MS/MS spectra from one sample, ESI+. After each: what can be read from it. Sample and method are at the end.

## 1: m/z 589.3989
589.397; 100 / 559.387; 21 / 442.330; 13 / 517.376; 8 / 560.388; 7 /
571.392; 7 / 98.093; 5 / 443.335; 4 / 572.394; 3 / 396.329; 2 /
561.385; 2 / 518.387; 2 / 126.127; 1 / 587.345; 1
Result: Precursor loses CH2O to 559.387. Small ions: 126.127 C8H16N+. Ranked ion formulas (unconfirmed): C37H53N2O4+ (score 0.23, explains 80%). Retention time: 18.0 min.

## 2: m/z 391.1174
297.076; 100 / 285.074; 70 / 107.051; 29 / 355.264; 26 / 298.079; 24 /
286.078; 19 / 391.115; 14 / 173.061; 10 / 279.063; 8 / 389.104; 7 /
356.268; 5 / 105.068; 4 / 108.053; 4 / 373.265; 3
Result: Ranked ion formulas (unconfirmed): C15H23N2O8S+ (score 0.08, explains 75%). Retention time: 13.6 min.

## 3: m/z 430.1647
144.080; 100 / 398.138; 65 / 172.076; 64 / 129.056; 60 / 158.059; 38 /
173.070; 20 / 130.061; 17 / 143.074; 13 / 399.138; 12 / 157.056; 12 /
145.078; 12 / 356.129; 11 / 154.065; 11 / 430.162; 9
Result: Precursor loses CH4O to 398.138. Ranked ion formulas (unconfirmed): C18H28N3O7S+ (score 0.10, explains 96%). Retention time: 13.7 min.

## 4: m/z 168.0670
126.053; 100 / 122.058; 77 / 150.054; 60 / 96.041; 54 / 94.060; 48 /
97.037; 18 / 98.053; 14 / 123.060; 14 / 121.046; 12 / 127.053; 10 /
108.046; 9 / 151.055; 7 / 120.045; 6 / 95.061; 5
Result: Tentative composition C8H10NO3+. Retention time: 12.1 min.

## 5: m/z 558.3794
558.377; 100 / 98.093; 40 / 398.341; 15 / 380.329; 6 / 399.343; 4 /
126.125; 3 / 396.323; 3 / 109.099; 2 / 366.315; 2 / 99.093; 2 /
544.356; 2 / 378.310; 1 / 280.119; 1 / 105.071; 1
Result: Ion C33H52NO6+, likely [M+H]+ of C33H51NO6; structure open. Retention time: 10.9 min.

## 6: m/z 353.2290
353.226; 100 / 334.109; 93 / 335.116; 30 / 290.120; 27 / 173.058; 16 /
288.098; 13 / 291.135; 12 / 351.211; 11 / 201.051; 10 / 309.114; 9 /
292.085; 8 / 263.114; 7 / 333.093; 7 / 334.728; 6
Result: Tentative composition C18H34NaO5+. Another ion of the same compound would help confirm this. Some main peaks are unassigned, so the spectrum may be mixed. Retention time: 14.1 min.

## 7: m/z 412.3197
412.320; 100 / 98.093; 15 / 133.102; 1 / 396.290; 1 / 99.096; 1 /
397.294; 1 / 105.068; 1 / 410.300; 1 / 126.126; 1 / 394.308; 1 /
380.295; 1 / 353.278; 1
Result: Ion formula C27H42NO2+; adduct and structure open. Retention time: 11.2 min.

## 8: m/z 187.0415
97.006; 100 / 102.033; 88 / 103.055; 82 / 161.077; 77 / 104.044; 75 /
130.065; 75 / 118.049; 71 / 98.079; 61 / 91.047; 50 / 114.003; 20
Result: No confident match or formula. Retention time: 11.9 min.

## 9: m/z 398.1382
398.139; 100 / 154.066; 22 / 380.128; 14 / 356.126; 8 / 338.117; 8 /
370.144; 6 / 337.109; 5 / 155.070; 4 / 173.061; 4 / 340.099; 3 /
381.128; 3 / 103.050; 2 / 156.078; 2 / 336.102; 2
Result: Tentative composition C20H20F4NO3+. Retention time: 15.5 min.
Peak assignments: m/z 398.139 C20H20F4NO3+ precursor | m/z 380.128 C20H18F4NO2+ | m/z 370.144 C19H20F4NO2+ | m/z 356.126 C18H18F4NO2+ | m/z 338.117 C18H16F4NO+ | m/z 336.102 C18H14F4NO+ | m/z 173.061 C8H10FO3+

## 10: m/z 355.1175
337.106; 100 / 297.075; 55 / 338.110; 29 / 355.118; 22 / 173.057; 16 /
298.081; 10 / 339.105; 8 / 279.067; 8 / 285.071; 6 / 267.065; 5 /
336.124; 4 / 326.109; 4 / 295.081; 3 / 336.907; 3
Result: Ion C20H19O6+, likely [M+H]+ of C20H18O6; structure open. Retention time: 13.3 min.
Peak assignments: m/z 355.118 C20H19O6+ precursor | m/z 337.106 C20H17O5+ | m/z 297.075 C17H13O5+ | m/z 285.071 C16H13O5+ | m/z 267.065 C16H11O4+ | m/z 173.057 C11H9O2+
Possible structures for C20H18O6 [M+H]+ (probability): Chaetoxanthone B, COc1cccc2oc3cc4c(c(O)c3c(=O)c12)C1CCCC(C)(O4)O1 0.14 | none of these 0.86

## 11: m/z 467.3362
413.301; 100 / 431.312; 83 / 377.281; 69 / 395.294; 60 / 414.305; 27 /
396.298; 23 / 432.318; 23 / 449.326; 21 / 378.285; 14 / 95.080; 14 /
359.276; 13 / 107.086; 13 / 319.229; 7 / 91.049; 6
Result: Precursor loses H2O to 449.326, 2 H2O to 431.312, 3 H2O to 413.301. Small ions: 107.086 C8H11+. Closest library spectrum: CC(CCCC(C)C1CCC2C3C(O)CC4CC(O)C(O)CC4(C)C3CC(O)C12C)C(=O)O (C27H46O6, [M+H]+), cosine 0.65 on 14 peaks; too weak to name it. Retention time: 12.2 min.

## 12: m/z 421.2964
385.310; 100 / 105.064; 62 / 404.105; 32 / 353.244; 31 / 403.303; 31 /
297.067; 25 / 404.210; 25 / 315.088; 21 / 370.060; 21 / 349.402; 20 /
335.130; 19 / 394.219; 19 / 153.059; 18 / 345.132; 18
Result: Small ions: 105.064 C3H9N2O2+. Retention time: 15.6 min.

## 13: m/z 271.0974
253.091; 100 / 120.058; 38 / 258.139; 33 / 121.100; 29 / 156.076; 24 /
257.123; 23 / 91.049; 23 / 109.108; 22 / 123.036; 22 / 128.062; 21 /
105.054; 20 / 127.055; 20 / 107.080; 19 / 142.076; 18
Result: Small ions: 105.054 C4H9O3+. Retention time: 17.7 min.

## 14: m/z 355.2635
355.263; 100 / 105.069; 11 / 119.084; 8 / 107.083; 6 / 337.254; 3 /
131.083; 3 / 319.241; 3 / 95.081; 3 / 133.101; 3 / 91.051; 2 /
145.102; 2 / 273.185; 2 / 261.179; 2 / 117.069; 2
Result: Tentative composition C24H35O2+. Retention time: 16.5 min.
Peak assignments: m/z 355.263 C24H35O2+ precursor | m/z 337.254 C24H33O+ | m/z 319.241 C24H31+ | m/z 273.185 C18H25O2+ | m/z 145.102 C11H13+ | m/z 133.101 C10H13+ | m/z 119.084 C9H11+ | m/z 117.069 C9H9+ | m/z 105.069 C8H9+

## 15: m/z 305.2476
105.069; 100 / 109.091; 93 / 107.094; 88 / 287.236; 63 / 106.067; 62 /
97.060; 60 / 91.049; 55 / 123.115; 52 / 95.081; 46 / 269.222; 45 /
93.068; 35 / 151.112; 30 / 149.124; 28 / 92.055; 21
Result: Tentative composition C20H33O2+. Some main peaks are unassigned, so the spectrum may be mixed. Retention time: 17.7 min.

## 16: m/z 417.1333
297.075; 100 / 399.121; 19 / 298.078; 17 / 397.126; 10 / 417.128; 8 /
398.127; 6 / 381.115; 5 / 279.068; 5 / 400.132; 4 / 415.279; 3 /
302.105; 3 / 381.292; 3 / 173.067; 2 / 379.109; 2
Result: Precursor loses H2O to 399.121, HF to 397.126. Retention time: 17.0 min.

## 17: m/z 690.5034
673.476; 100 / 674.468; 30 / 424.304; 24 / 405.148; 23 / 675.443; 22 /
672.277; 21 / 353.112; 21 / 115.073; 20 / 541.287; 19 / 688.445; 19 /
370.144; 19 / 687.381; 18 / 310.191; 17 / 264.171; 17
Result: Precursor loses NH3 to 673.476. Ranked ion formulas (unconfirmed): C37H73NO8P+ (score 0.33, explains 49%); C46H64N3O2+ (score 0.09, explains 49%). Retention time: 16.4 min.

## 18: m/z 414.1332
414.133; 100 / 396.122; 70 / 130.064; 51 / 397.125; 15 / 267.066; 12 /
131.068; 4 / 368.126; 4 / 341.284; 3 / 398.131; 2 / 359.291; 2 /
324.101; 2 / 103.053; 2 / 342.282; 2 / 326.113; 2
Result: Tentative composition C25H20NO5+. Retention time: 17.3 min.
Peak assignments: m/z 414.133 C25H20NO5+ precursor | m/z 396.122 C25H18NO4+ | m/z 368.126 C24H18NO3+ | m/z 267.066 C16H11O4+ | m/z 130.064 C9H8N+

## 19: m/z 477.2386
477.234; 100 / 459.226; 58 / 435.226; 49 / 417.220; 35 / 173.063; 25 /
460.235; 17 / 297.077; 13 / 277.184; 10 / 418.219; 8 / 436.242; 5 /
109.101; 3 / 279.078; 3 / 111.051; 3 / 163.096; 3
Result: Precursor loses H2O to 459.226, C2H2O to 435.226. Ranked ion formulas (unconfirmed): C20H37N4O7S+ (score 0.10, explains 82%); C25H37N2O5S+ (score 0.08, explains 86%). Retention time: 15.7 min.

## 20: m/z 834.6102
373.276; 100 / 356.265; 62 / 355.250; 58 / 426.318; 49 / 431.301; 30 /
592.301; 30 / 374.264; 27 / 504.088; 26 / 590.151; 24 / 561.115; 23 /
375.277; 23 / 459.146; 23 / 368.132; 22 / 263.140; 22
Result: Ion formula C48H84NO10+; adduct and structure open. This scan alone may not settle the call. Retention time: 16.4 min.
Peak assignments: m/z 431.301 C23H43O7+ | m/z 426.318 C24H44NO5+ | m/z 368.132 C17H22NO8+ | m/z 263.140 C19H19O+

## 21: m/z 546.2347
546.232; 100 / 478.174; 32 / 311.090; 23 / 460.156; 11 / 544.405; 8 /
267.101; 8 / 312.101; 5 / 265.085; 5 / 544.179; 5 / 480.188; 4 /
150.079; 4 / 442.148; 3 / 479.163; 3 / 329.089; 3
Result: Precursor loses C5H8 to 478.174. Ranked ion formulas (unconfirmed): C28H36NO10+ (score 0.19, explains 82%). Retention time: 11.8 min.

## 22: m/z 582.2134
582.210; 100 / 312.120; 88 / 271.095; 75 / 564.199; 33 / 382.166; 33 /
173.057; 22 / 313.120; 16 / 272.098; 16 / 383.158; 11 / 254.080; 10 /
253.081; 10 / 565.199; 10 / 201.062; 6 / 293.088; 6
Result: Precursor loses H2O to 564.199. Ranked ion formulas (unconfirmed): C27H37NO11P+ (score 0.74, explains 91%); C22H36N3O15+ (score 0.17, explains 87%). If right, neutral C27H36NO11P, [M+H]+. Under C27H37NO11P+: peaks explained: 564.199 C27H35NO10P+, 254.080 C15H12NO3+, 253.081 C9H18O6P+. Retention time: 16.0 min.

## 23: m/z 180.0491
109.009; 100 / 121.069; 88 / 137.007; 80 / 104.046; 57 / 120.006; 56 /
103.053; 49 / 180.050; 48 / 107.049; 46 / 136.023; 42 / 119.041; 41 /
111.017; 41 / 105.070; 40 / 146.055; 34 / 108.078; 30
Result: Small ions: 111.017 C4H3N2O2+, 105.070 C8H9+. Retention time: 12.4 min.

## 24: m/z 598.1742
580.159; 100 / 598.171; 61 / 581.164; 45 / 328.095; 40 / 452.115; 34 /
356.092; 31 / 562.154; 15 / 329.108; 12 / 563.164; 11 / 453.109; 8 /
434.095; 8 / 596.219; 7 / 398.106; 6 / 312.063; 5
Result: Precursor loses H2O to 580.159, 2 H2O to 562.154, C6H10O4 to 452.115. Retention time: 13.5 min.

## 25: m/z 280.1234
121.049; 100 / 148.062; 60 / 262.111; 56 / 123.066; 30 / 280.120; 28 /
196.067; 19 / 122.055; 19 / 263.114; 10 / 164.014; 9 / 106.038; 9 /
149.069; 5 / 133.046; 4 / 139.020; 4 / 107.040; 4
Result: Ion C12H18N5OS+, likely [M+H]+ of C12H17N5OS; structure open. Retention time: 11.2 min.
Peak assignments: m/z 280.120 C12H18N5OS+ precursor | m/z 262.111 C12H16N5S+ | m/z 148.062 C6H6N5+ | m/z 139.020 C7H7OS+ | m/z 123.066 C5H7N4+ | m/z 121.049 C5H5N4+ | m/z 106.038 C5H4N3+
Possible structures for C12H17N5OS [M+H]+ (probability): CSc1nc(NCC=C(C)CO)c2c(ncn2C)n1 0.13 | none of these 0.87

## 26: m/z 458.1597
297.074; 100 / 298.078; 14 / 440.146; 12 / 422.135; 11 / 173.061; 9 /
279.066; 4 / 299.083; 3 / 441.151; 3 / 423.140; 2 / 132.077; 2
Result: Precursor loses H2O to 440.146, 2 H2O to 422.135. Ranked ion formulas (unconfirmed): C19H28N3O8S+ (score 0.13, explains 94%). Retention time: 15.8 min.

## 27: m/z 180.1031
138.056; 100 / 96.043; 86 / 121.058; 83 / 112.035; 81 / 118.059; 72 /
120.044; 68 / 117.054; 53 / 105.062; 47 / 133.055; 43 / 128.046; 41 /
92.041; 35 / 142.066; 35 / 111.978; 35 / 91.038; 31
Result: Ion C10H14NO2+, likely [M+H]+ of C10H13NO2; structure open. Some main peaks are unassigned, so the spectrum may be mixed. Retention time: 13.7 min.

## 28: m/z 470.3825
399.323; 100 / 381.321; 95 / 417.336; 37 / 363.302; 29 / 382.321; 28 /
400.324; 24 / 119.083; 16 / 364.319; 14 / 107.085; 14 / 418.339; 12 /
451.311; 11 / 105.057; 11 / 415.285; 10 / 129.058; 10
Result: Tentative composition C27H52NO5+. Retention time: 17.1 min.
Peak assignments: m/z 417.336 C27H45O3+ | m/z 399.323 C27H43O2+ | m/z 364.319 C23H42NO2+ | m/z 119.083 C9H11+ | m/z 107.085 C8H11+

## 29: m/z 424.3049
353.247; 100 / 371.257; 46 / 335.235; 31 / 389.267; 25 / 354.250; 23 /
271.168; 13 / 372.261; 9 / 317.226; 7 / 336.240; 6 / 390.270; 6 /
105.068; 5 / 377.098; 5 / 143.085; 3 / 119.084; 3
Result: [M+NH4]+ of C24H38O5; probably 7-Ketodeoxycholic acid, CC(CCC(=O)O)C1CCC2C3C(=O)CC4CC(O)CCC4(C)C3CC(O)C12C or a near isomer. Retention time: 15.0 min.
Peak assignments: m/z 389.267 C24H37O4+ | m/z 371.257 C24H35O3+ | m/z 353.247 C24H33O2+ | m/z 335.235 C24H31O+ | m/z 105.068 C8H9+
Possible structures for C24H38O5 [M+NH4]+ (probability): 7-Ketodeoxycholic acid, CC(CCC(=O)O)C1CCC2C3C(=O)CC4CC(O)CCC4(C)C3CC(O)C12C 0.47 | none of these 0.53

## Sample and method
Organism: Bacteria (unidentified marine isolate)
MS platform: micrOTOF-Q II
Sample metadata: medium: A1 liquid medium; method: C18 reverse phase, ESI positive, micrOTOF-Q II; extract: ethyl acetate; insecticidal activity class: B; material: bacterial culture extract
Dataset: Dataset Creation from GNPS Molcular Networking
Tags: Marine, Bacteria
MassIVE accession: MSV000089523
